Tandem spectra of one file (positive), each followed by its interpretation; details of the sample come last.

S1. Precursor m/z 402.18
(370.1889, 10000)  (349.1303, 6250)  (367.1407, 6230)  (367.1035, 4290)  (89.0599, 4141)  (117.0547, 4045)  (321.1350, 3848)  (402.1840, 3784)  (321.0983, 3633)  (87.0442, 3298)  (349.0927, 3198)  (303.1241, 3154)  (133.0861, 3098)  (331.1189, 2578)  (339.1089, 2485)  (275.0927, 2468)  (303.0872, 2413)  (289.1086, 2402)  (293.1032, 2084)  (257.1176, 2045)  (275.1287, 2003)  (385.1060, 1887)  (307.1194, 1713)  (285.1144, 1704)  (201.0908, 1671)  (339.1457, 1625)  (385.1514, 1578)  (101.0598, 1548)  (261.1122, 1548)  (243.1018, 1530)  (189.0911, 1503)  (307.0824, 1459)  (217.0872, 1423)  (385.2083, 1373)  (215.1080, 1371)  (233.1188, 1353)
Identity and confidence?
Reads as calcium adduct ion (CaC17H32NO7+). A better scan would help confirm this. Retention time: 3.7 min.

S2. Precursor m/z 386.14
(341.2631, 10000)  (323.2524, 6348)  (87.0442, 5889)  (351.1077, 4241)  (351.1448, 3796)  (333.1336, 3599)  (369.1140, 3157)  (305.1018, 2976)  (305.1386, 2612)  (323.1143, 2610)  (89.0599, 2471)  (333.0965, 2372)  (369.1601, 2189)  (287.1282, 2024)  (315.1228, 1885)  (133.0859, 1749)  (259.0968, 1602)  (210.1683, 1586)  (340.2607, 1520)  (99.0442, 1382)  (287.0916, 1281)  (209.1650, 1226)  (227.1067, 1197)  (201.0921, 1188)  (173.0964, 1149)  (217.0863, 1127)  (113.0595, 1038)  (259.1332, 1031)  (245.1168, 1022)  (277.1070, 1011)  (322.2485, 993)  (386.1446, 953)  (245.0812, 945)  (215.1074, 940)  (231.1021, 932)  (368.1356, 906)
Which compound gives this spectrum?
Likely metal adduct ion. Retention time: 3.7 min.

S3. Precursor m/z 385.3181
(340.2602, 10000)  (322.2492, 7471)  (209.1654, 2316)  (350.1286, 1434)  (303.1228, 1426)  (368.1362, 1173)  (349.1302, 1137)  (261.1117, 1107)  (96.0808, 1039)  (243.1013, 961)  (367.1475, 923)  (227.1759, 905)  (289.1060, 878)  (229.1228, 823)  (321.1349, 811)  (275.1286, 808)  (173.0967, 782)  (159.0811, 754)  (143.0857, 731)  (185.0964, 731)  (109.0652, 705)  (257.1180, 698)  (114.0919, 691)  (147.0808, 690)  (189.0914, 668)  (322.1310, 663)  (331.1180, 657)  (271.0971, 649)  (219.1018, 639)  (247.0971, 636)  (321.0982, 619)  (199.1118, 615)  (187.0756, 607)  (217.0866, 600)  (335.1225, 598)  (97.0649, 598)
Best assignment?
By mass alone: 143.0857 C11H11+, 114.0919 C6H12NO+, 109.0652 C7H9O+, 97.0649 C6H9O+, 96.0808 C6H10N+. Retention time: 3.7 min.

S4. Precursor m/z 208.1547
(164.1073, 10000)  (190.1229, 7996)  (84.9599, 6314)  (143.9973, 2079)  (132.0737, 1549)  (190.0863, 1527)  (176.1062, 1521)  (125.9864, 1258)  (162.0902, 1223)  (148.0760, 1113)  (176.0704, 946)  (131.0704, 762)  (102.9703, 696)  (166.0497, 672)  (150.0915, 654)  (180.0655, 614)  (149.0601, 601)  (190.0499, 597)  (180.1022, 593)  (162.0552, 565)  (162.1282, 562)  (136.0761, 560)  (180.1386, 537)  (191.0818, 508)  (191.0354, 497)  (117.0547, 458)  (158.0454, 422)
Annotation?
No annotation. Retention time: 3.7 min.

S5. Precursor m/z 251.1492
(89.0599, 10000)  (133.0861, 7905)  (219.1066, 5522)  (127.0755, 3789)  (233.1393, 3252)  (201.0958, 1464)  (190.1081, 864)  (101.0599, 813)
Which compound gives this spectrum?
By mass alone: 133.0861 C6H13O3+, 101.0599 C5H9O2+, 89.0599 C4H9O2+. Often a marker: 133.0861 (polyethylene glycol unit), 89.0599 (polyethylene glycol unit); isomers are possible. Retention time: 3.8 min.

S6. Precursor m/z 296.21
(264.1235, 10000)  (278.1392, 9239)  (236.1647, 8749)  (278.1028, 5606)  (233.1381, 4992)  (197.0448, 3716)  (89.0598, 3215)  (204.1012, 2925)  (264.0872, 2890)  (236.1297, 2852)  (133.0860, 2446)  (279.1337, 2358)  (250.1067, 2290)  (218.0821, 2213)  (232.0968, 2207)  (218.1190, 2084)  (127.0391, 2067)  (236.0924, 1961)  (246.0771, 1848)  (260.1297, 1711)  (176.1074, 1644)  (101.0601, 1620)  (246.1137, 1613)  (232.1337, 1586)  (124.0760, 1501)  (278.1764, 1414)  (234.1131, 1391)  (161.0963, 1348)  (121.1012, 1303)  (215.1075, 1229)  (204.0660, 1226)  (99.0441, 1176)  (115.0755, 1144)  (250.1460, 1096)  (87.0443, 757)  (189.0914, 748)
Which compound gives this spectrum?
By mass alone: 121.1012 C9H13+, 89.0598 C4H9O2+, 87.0443 C4H7O2+. Often a marker: 89.0598 (polyethylene glycol unit); isomers are possible. Retention time: 3.8 min.

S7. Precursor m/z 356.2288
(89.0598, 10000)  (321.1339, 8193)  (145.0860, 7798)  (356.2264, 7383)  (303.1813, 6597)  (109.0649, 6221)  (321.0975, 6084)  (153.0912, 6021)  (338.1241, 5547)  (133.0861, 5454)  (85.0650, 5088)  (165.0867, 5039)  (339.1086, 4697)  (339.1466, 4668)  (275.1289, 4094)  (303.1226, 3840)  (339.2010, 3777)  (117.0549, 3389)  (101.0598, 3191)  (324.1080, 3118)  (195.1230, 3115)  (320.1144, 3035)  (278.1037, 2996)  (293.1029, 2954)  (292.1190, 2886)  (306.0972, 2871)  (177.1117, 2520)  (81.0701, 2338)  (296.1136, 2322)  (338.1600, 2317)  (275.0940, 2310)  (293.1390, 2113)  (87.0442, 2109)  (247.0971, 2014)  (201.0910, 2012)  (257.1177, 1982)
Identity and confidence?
By mass alone: 153.0912 C9H13O2+, 145.0860 C7H13O3+, 133.0861 C6H13O3+, 117.0549 C5H9O3+, 109.0649 C7H9O+, 101.0598 C5H9O2+, 89.0598 C4H9O2+, 87.0442 C4H7O2+, 85.0650 C5H9O+, 81.0701 C6H9+. Often a marker: 133.0861 (polyethylene glycol unit), 89.0598 (polyethylene glycol unit); isomers are possible. Retention time: 3.8 min.

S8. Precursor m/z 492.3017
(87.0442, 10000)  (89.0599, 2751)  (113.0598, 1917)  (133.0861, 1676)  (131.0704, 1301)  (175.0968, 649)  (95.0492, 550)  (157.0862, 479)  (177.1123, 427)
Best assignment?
By mass alone: 133.0861 C6H13O3+, 131.0704 C6H11O3+, 113.0598 C6H9O2+, 95.0492 C6H7O+, 89.0599 C4H9O2+, 87.0442 C4H7O2+. Often a marker: 133.0861 (polyethylene glycol unit), 89.0599 (polyethylene glycol unit); isomers are possible. Retention time: 3.8 min.

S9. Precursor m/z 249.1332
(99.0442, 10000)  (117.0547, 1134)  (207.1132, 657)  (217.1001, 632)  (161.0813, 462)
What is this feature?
By mass alone: 117.0547 C5H9O3+, 99.0442 C5H7O2+. Retention time: 3.8 min.

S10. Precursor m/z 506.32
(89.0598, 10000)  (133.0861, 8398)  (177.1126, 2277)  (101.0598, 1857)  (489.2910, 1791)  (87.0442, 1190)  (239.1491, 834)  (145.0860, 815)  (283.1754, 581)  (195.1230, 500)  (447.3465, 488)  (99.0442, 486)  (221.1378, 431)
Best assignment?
By mass alone: 145.0860 C7H13O3+, 133.0861 C6H13O3+, 101.0598 C5H9O2+, 89.0598 C4H9O2+, 87.0442 C4H7O2+. Often a marker: 133.0861 (polyethylene glycol unit), 89.0598 (polyethylene glycol unit); isomers are possible. Retention time: 3.8 min.

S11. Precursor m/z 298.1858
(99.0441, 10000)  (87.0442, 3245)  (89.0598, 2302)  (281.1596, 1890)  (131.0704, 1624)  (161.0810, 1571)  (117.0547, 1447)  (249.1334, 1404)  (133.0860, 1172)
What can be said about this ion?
By mass alone: 133.0860 C6H13O3+, 89.0598 C4H9O2+, 87.0442 C4H7O2+. Often a marker: 89.0598 (polyethylene glycol unit); isomers are possible. Retention time: 3.8 min.

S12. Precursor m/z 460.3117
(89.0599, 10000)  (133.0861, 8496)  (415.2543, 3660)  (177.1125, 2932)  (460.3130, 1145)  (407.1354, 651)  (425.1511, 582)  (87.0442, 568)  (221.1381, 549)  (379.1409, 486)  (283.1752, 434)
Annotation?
By mass alone: 133.0861 C6H13O3+, 89.0599 C4H9O2+, 87.0442 C4H7O2+. Often a marker: 133.0861 (polyethylene glycol unit), 89.0599 (polyethylene glycol unit); isomers are possible. Retention time: 3.8 min.

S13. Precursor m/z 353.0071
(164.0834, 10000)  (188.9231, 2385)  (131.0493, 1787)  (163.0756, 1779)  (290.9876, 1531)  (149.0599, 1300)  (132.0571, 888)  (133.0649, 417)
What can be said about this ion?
No annotation. Retention time: 3.8 min.

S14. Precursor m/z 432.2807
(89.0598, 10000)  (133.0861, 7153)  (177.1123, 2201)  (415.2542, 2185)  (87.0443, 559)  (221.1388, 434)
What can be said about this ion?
By mass alone: 133.0861 C6H13O3+, 89.0598 C4H9O2+, 87.0443 C4H7O2+. Often a marker: 133.0861 (polyethylene glycol unit), 89.0598 (polyethylene glycol unit); isomers are possible. Retention time: 3.8 min.

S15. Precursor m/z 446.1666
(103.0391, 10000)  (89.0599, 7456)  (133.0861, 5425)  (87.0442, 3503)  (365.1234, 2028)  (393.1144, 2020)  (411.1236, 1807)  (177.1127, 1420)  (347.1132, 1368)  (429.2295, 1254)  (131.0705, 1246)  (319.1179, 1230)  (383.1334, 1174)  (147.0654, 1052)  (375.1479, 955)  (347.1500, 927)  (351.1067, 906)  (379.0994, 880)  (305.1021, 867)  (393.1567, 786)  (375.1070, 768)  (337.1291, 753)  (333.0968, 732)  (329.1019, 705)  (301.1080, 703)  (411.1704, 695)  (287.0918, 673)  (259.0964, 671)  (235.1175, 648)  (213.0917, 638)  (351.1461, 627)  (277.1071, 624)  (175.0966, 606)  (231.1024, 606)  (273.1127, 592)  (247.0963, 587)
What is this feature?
By mass alone: 147.0654 C6H11O4+, 133.0861 C6H13O3+, 131.0705 C6H11O3+, 103.0391 C4H7O3+, 89.0599 C4H9O2+, 87.0442 C4H7O2+. Often a marker: 133.0861 (polyethylene glycol unit), 89.0599 (polyethylene glycol unit); isomers are possible. Retention time: 3.9 min.

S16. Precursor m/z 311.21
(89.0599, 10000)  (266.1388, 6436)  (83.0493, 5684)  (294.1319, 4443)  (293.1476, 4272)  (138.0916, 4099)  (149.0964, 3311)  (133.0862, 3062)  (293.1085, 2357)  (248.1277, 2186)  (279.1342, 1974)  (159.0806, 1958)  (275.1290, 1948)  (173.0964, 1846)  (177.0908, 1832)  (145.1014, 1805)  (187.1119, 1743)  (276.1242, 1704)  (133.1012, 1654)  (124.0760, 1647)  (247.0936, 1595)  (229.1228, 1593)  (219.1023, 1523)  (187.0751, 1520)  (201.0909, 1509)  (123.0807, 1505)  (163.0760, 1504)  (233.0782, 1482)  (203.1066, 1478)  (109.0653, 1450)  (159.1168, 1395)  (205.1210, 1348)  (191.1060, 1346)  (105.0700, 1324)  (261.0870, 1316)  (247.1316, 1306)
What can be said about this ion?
By mass alone: 159.1168 C12H15+, 149.0964 C10H13O+, 145.1014 C11H13+, 138.0916 C8H12NO+, 133.1012 C10H13+, 133.0862 C6H13O3+, 124.0760 C7H10NO+, 123.0807 C8H11O+, 109.0653 C7H9O+, 105.0700 C8H9+, 89.0599 C4H9O2+, 83.0493 C5H7O+. Often a marker: 133.0862 (polyethylene glycol unit), 89.0599 (polyethylene glycol unit); isomers are possible. Retention time: 3.9 min.

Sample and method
Source given for the study: environmental samples
MS platform: Q Exactive
This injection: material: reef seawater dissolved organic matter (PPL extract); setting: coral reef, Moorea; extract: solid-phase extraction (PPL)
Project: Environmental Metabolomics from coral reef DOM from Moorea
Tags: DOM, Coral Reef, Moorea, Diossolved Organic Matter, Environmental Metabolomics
